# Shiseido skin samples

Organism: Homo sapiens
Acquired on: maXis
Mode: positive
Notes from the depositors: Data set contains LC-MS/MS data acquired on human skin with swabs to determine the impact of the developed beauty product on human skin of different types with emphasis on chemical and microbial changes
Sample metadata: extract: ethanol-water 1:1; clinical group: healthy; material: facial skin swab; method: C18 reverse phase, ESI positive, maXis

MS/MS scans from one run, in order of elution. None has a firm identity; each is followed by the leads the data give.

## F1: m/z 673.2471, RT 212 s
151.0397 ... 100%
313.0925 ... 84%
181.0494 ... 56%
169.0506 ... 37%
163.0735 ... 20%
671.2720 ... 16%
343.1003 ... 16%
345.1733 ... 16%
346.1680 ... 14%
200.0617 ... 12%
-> Likely formula C34H40O14 ([M+H]+, ion C34H41O14+). Class: Tannins. A better scan would help confirm this. Confidence 0.82.

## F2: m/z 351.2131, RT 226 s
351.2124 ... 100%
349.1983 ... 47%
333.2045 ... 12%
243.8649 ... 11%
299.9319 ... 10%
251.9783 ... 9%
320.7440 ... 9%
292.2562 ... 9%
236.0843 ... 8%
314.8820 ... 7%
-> Candidate ion formulas, none certain: C15H31N2O7+ 0.17. Losses from the precursor: H2O to 333.2045.

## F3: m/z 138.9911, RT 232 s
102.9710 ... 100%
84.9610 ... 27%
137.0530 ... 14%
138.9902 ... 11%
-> Reads as calcium adduct ion (CaCH7O5+). A better scan would help confirm this. Confidence 0.77.

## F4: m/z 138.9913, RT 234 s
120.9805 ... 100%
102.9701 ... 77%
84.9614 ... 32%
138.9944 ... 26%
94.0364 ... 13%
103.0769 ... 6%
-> Reads as calcium adduct ion (CaCH7O5+). Confidence 0.79.

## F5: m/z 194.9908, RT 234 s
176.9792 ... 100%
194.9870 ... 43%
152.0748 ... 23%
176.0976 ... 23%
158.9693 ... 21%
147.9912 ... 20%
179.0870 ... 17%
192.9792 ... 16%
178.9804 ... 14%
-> Likely formula C6H4O6 ([M+Na]+, ion C6H4NaO6+). A better scan would help confirm this. Confidence 0.73.
Possible structures for C6H4O6 [M+Na]+ (probability): Tetrahydroxyquinone, O=C1C(O)=C(O)C(=O)C(O)=C1O (0.09); 3-hydroxyfuran-2,4-dicarboxylic acid, O=C(O)c1coc(C(=O)O)c1O (in silico) (0.07); other (0.84)

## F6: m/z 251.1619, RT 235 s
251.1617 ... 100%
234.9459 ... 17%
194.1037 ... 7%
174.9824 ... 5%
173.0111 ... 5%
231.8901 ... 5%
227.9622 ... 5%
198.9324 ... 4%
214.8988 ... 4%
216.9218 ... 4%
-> Tentative composition C15H23O3+. This ion alone may not settle the call.

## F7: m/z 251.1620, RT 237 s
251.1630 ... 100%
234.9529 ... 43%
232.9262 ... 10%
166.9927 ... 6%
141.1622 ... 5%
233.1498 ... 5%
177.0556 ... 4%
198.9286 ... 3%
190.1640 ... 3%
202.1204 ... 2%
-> Tentative composition C15H23O3+. This ion alone may not settle the call.

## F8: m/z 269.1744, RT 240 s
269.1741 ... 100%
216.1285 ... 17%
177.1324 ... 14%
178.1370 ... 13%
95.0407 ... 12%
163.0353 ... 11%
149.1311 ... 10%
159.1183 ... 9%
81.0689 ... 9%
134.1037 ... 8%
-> Ion formula C15H25O4+; adduct and structure open. A better scan would help confirm this.

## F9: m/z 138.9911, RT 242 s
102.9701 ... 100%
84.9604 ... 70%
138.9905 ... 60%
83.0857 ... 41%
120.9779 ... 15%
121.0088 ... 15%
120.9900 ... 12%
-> Reads as calcium adduct ion (CaCH7O5+). Confidence 0.79.

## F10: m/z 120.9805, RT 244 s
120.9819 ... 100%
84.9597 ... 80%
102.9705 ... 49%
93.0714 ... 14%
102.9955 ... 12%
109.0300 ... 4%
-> Reads as inorganic or metal-containing ion. A better scan would help confirm this. Confidence 0.76.

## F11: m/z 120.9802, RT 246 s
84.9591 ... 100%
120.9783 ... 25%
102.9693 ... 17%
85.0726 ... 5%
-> Reads as inorganic or metal-containing ion. A better scan would help confirm this. Confidence 0.78.

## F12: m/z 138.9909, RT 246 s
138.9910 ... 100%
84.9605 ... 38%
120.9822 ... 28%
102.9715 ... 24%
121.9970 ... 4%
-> Reads as calcium adduct ion (CaCH7O5+). Confidence 0.79.

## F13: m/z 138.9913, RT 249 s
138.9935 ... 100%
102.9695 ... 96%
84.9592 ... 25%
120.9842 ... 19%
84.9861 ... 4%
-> Reads as calcium adduct ion (CaCH7O5+). Confidence 0.79.

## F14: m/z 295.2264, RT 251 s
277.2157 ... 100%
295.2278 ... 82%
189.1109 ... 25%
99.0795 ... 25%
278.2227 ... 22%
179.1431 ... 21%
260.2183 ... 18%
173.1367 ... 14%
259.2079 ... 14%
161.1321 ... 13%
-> Ion formula C18H31O3+; adduct and structure open. Confidence 0.99.

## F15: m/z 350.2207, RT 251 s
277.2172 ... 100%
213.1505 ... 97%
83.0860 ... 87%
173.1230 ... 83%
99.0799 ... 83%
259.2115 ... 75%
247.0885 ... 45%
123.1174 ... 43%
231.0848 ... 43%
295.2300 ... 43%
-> Low-mass fragments fit 83.0860 C6H11+.

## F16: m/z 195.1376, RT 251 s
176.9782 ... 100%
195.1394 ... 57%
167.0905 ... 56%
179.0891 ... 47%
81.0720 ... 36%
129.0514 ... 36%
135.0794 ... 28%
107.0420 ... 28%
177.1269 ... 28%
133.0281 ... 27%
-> Ion formula C12H19O2+; adduct and structure open. A better scan would help confirm this. Much of the strong signal is not assigned to this ion.

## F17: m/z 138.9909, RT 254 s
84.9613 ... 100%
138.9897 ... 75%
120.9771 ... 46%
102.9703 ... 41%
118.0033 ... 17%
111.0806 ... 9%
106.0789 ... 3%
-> Reads as inorganic or metal-containing ion. Confidence 0.80.

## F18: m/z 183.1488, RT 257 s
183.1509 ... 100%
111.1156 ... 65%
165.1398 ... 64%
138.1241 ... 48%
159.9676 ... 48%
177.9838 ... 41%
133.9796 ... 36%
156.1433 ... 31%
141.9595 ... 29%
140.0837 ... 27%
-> Tentative composition C10H19N2O+. A better scan would help confirm this.

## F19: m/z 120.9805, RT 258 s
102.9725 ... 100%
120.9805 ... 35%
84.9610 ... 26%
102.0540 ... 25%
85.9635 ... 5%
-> Reads as calcium adduct ion (CaCH5O4+). A better scan would help confirm this. Confidence 0.81.

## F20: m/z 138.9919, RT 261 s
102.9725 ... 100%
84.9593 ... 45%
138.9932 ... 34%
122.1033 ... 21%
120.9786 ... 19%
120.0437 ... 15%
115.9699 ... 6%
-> Reads as calcium adduct ion (CaCH7O5+). Confidence 0.79.

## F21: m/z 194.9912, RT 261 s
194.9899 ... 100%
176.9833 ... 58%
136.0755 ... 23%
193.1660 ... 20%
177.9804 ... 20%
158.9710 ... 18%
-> Tentative composition C6H4NaO6+. A better scan would help confirm this.

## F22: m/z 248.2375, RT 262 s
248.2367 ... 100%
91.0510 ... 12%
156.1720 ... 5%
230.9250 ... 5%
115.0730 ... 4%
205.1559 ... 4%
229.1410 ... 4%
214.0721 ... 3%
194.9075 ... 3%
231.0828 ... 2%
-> Ion formula C17H30N+; adduct and structure open. A better scan would help confirm this.

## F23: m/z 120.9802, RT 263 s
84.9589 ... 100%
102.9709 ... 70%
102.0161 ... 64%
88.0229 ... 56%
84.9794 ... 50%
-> Reads as calcium adduct ion (CaCH5O4+). A better scan would help confirm this. Confidence 0.77.

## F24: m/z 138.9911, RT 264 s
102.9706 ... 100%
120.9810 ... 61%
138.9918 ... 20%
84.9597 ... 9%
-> Reads as calcium adduct ion (CaCH7O5+). Confidence 0.79.

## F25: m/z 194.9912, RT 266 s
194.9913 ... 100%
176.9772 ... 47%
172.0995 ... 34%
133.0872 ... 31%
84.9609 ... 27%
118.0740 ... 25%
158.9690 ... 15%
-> Tentative composition C6H4NaO6+. A better scan would help confirm this.

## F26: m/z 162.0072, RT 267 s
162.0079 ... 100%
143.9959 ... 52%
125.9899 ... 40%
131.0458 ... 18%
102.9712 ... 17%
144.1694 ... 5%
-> Reads as inorganic or metal-containing ion. A better scan would help confirm this. Confidence 0.72.

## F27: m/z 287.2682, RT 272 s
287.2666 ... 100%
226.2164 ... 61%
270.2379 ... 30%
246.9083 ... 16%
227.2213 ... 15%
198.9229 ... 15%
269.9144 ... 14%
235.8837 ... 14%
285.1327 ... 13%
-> Tentative composition C16H35N2O2+. A better scan would help confirm this.

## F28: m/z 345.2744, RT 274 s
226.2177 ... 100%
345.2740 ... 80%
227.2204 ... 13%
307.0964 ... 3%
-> Tentative composition C18H37N2O4+. A better scan would help confirm this. Confidence 0.71.
Possible structures for C18H36N2O4 [M+H]+ (probability): CCCCCCCCCCCC(=O)NCCN(CCO)CC(=O)O (0.32); other (0.68)

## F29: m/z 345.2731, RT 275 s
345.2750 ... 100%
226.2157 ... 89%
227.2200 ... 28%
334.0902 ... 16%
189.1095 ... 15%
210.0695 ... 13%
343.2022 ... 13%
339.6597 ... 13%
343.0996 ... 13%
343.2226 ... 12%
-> Tentative composition C18H37N2O4+. A better scan would help confirm this.

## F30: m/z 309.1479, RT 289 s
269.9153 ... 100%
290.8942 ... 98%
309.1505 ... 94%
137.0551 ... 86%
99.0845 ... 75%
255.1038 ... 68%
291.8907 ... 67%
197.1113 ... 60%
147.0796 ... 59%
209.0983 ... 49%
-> Tentative composition C20H21O3+. A better scan would help confirm this. Much of the strong signal is not assigned to this ion.
